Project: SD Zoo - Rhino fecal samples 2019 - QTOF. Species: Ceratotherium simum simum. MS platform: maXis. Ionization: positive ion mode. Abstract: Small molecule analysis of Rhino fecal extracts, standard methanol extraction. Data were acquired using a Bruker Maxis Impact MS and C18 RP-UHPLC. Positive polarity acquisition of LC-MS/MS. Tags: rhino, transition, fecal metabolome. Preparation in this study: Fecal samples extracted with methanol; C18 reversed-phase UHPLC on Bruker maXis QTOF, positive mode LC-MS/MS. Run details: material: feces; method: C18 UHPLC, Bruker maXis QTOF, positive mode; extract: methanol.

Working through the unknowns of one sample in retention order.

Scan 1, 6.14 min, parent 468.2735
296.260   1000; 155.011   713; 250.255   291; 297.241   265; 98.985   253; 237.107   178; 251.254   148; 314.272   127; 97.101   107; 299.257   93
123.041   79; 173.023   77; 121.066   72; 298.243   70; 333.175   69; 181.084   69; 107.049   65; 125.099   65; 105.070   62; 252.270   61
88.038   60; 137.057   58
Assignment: Tentatively the lipid LPS O-15:1 (C21H42NO8P, [M+H]+). Confidence 0.77.
Peak assignments: 314.272 C18H36NO3+; 299.257 C18H35O3+; 297.241 C18H33O3+; 296.260 C18H34NO2+; 252.270 C17H34N+; 250.255 C17H32N+; 181.084 C10H13O3+; 155.011 C3H8O5P+; 121.066 C8H9O+; 107.049 C7H7O+; 105.070 C8H9+; 98.985 H4O4P+; 97.101 C7H13+; 88.038 C3H6NO2+

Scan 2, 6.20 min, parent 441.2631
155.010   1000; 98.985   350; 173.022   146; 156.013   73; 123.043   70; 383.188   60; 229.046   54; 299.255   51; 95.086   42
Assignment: Tentatively the lipid LPG O-14:1 (C20H41O8P, [M+H]+). Confidence 0.53.
Peak assignments: 383.188 C16H32O8P+; 229.046 C6H14O7P+; 155.010 C3H8O5P+; 123.043 C7H7O2+; 98.985 H4O4P+; 95.086 C7H11+

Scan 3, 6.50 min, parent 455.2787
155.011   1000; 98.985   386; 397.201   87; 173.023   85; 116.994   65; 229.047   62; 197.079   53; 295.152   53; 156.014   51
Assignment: Ion C21H44O8P+, likely [M+H]+ of C21H43O8P; structure open. Class: Glycerophospholipids. Confidence 0.95.
Peak assignments: 397.201 C17H34O8P+; 229.047 C6H14O7P+; 155.011 C3H8O5P+; 98.985 H4O4P+

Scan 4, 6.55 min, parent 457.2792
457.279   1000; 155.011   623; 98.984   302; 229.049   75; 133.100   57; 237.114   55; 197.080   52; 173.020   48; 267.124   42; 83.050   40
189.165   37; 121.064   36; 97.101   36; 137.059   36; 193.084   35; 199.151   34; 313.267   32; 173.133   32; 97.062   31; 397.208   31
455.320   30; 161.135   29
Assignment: [M+Na]+ of C22H42O8; best candidate, uncertain: Bis[2-(2-butoxyethoxy)ethyl] hexandioate, CCCCOCCOCCOC(=O)CCCCC(=O)OCCOCCOCCCC. This ion alone may not settle the call. Confidence 0.51.
Peak assignments: 457.279 C22H42NaO8+ (precursor); 237.114 C13H17O4+; 199.151 C15H19+; 189.165 C14H21+; 173.133 C13H17+; 161.135 C12H17+; 97.101 C7H13+; 97.062 C4H10NaO+; 83.050 C5H7O+

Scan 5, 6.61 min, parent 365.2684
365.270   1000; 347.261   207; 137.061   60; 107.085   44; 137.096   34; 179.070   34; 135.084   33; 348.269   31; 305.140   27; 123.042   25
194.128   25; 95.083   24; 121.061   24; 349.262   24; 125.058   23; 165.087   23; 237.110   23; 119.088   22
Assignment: Ion formula probably C22H37O4+. Confidence 0.82.
Peak assignments: 365.270 C22H37O4+ (precursor); 347.261 C22H35O3+; 237.110 C13H17O4+; 179.070 C10H11O3+; 137.096 C9H13O+; 137.061 C8H9O2+; 119.088 C9H11+; 107.085 C8H11+

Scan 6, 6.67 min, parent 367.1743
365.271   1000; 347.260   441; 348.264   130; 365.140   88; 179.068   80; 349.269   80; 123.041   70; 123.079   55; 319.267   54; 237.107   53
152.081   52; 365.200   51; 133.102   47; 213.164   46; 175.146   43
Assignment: Ion formula probably C17H28NaO7+. The call may need more than this one scan. Much of the strong signal is not assigned to this ion.

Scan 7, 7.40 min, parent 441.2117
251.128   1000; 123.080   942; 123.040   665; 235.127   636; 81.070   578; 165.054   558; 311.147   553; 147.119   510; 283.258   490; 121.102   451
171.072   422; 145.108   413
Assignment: Ion C20H34NaO9+, likely [M+Na]+ of C20H34O9; structure open. A better scan would help confirm this. Confidence 0.76.
Peak assignments: 147.119 C11H15+; 123.040 C5H8NaO2+; 121.102 C9H13+; 81.070 C6H9+

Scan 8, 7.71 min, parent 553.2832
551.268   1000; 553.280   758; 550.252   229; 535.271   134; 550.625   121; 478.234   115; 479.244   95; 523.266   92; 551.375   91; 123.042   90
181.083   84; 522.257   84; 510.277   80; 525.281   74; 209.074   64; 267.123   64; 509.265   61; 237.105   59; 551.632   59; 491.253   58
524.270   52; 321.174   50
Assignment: Ion formula probably C30H42NaO8+. A better scan would help confirm this.

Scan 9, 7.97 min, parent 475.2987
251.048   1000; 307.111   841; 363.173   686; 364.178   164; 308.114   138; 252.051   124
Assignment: Ion C28H44O4P+, likely [M+H]+ of C28H43O4P; structure open. Class: Organic phosphoric acids and derivatives. Confidence 0.90.
Peak assignments: 363.173 C20H28O4P+; 307.111 C16H20O4P+
Ranked candidates for C28H43O4P [M+H]+: bis(2,4-ditert-butylphenyl) hydrogen phosphate, CC(C)(C)c1ccc(OP(=O)(O)Oc2ccc(C(C)(C)C)cc2C(C)(C)C)c(C(C)(C)C)c1 (30%); bis(2,6-ditert-butylphenyl) hydrogen phosphate, CC(C)(C)c1cccc(C(C)(C)C)c1OP(=O)(O)Oc1c(C(C)(C)C)cccc1C(C)(C)C (7%); CC(C)(C)CC(C)(C)c1ccc(OP(=O)(O)Oc2ccc(C(C)(C)CC(C)(C)C)cc2)cc1 (4%); bis(3,5-ditert-butylphenyl) hydrogen phosphate, CC(C)(C)c1cc(OP(=O)(O)Oc2cc(C(C)(C)C)cc(C(C)(C)C)c2)cc(C(C)(C)C)c1 (3%); other (56%)

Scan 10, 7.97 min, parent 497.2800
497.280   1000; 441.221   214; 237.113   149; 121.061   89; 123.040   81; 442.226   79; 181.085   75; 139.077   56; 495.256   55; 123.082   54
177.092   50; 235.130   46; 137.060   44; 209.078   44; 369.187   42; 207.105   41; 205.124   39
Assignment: [M+H]+ of C24H40N4O5S; best candidate, uncertain: Cc1c(C)c(S(=O)(=O)NC(N)=NCCCC(N)C(=O)OC(C)(C)C)c(C)c2c1OC(C)(C)CC2. A better scan would help confirm this. Confidence 0.53.
Peak assignments: 497.280 C24H41N4O5S+ (precursor); 441.221 C20H33N4O5S+; 235.130 C9H19N2O5+; 207.105 C9H19O3S+; 205.124 C13H17O2+; 177.092 C11H13O2+; 139.077 C8H11O2+; 137.060 C8H9O2+; 123.082 C8H11O+; 123.040 C2H7N2O4+; 121.061 C3H9N2O3+
Ranked candidates for C24H40N4O5S [M+H]+: Cc1c(C)c(S(=O)(=O)NC(N)=NCCCC(N)C(=O)OC(C)(C)C)c(C)c2c1OC(C)(C)CC2 (53%); other (47%)

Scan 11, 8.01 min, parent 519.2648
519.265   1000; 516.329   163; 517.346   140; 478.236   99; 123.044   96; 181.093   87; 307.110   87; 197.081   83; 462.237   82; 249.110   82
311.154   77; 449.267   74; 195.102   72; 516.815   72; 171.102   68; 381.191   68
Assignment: Ion formula probably C24H40N4NaO5S+. This ion alone may not settle the call. Confidence 0.62.
Peak assignments: 519.265 C24H40N4NaO5S+ (precursor); 462.237 C22H37N3NaO4S+; 195.102 C11H15O3+; 181.093 C4H13N4O4+; 171.102 C9H15O3+

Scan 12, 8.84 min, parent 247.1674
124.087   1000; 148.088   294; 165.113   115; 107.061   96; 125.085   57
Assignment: Ion formula probably C12H19N6+. Confidence 0.74.
Peak assignments: 165.113 C8H13N4+; 148.088 C8H10N3+; 124.087 C6H10N3+; 107.061 C6H7N2+

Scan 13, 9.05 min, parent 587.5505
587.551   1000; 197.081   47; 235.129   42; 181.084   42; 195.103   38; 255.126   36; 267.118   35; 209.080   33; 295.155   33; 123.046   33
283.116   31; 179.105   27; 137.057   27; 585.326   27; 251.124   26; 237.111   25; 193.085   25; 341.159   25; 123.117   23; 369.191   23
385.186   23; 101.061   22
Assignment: Ion formula probably C36H72N2NaO2+. This ion alone may not settle the call.

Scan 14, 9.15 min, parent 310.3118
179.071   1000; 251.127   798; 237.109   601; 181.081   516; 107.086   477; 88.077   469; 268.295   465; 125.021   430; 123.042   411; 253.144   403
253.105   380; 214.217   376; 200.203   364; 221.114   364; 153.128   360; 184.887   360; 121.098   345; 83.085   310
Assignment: The ion is C20H40NO+. A better scan would help confirm this. Much of the strong signal is not assigned to this ion.

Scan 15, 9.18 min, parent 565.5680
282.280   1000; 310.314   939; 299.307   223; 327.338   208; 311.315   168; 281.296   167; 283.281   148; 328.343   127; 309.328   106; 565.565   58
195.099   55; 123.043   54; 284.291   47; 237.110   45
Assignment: [M+H]+ of C36H72N2O2; probably N-[2-(hexadecanoylamino)ethyl]octadecanamide, CCCCCCCCCCCCCCCCCC(=O)NCCNC(=O)CCCCCCCCCCCCCCC or a near isomer. Confidence 0.72.
Peak assignments: 565.565 C36H73N2O2+ (precursor); 327.338 C20H43N2O+; 310.314 C20H40NO+; 309.328 C20H41N2+; 299.307 C18H39N2O+; 282.280 C18H36NO+; 281.296 C18H37N2+; 123.043 C7H7O2+
Ranked candidates for C36H72N2O2 [M+H]+: N-[2-(hexadecanoylamino)ethyl]octadecanamide, CCCCCCCCCCCCCCCCCC(=O)NCCNC(=O)CCCCCCCCCCCCCCC (72%); other (28%)

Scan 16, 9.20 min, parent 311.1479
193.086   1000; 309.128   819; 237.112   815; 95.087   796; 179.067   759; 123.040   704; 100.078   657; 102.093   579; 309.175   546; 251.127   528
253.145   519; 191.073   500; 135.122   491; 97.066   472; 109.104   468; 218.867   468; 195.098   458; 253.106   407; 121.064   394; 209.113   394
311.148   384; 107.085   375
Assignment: Ion formula probably C14H24NaO6+. A better scan would help confirm this. Confidence 0.73.
Peak assignments: 311.148 C14H24NaO6+ (precursor); 253.145 C14H21O4+; 209.113 C10H18NaO3+; 195.098 C9H16NaO3+; 179.067 C8H12NaO3+; 123.040 C5H8NaO2+; 97.066 C6H9O+; 95.087 C7H11+

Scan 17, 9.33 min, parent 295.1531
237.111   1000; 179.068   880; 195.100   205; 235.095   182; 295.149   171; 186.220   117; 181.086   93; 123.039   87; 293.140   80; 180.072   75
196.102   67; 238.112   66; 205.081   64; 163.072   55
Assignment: Ion formula probably C14H24NaO5+. Confidence 0.80.
Peak assignments: 295.149 C14H24NaO5+ (precursor); 235.095 C11H16NaO4+; 181.086 C10H13O3+; 179.068 C8H12NaO3+; 163.072 C8H12NaO2+
Ranked candidates for C14H24O5 [M+Na]+: 1,2-bis[(4S)-2,2-dimethyl-1,3-dioxolan-4-yl]but-3-en-2-ol, C=CC(O)(CC1COC(C)(C)O1)C1COC(C)(C)O1 (16%); other (84%)

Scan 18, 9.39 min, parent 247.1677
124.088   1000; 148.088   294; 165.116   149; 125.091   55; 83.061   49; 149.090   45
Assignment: Ion formula probably C12H19N6+. Confidence 0.74.
Peak assignments: 165.116 C8H13N4+; 148.088 C8H10N3+; 124.088 C6H10N3+; 83.061 C4H7N2+

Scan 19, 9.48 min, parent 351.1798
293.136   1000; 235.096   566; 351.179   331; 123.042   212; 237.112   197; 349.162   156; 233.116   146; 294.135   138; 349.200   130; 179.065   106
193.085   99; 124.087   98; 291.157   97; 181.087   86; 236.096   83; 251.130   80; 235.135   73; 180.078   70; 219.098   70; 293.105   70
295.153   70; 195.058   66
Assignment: Ion C17H28NaO6+, likely [M+Na]+ of C17H28O6; structure open. Confidence 0.83.
Peak assignments: 351.179 C17H28NaO6+ (precursor); 291.157 C15H24NaO4+; 251.130 C14H19O4+; 235.135 C14H19O3+; 235.096 C11H16NaO4+; 219.098 C11H16NaO3+; 181.087 C10H13O3+; 123.042 C5H8NaO2+

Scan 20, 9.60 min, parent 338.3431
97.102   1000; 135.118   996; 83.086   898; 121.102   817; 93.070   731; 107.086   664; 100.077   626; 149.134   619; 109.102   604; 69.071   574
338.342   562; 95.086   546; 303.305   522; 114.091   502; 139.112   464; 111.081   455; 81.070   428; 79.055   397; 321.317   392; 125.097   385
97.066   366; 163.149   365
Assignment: Tentatively the lipid FA 22:1 amide (C22H43NO, [M+H]+). Confidence 0.98.
Peak assignments: 338.342 C22H44NO+ (precursor); 321.317 C22H41O+; 303.305 C22H39+; 163.149 C12H19+; 149.134 C11H17+; 139.112 C9H15O+; 135.118 C10H15+; 125.097 C8H13O+; 121.102 C9H13+; 114.091 C6H12NO+; 111.081 C7H11O+; 109.102 C8H13+; 107.086 C8H11+; 100.077 C5H10NO+; 97.102 C7H13+; 97.066 C6H9O+; 95.086 C7H11+; 93.070 C7H9+; 83.086 C6H11+; 81.070 C6H9+; 79.055 C6H7+; 69.071 C5H9+

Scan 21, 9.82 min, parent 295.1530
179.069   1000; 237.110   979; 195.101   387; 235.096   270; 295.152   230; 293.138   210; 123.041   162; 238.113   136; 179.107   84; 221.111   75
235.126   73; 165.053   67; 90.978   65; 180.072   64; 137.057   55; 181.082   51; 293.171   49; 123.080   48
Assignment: Ion formula probably C14H24NaO5+. Confidence 0.80.
Peak assignments: 295.152 C14H24NaO5+ (precursor); 235.096 C11H16NaO4+; 181.082 C8H14NaO3+; 179.069 C8H12NaO3+; 165.053 C7H10NaO3+; 137.057 C6H10NaO2+; 123.041 C5H8NaO2+; 90.978 C3NaO2+
Ranked candidates for C14H24O5 [M+Na]+: 1,2-bis[(4S)-2,2-dimethyl-1,3-dioxolan-4-yl]but-3-en-2-ol, C=CC(O)(CC1COC(C)(C)O1)C1COC(C)(C)O1 (16%); other (84%)

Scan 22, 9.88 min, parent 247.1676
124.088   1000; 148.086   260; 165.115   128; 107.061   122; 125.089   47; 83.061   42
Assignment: Ion formula probably C12H19N6+. Confidence 0.74.
Peak assignments: 165.115 C8H13N4+; 148.086 C8H10N3+; 124.088 C6H10N3+; 107.061 C6H7N2+; 83.061 C4H7N2+
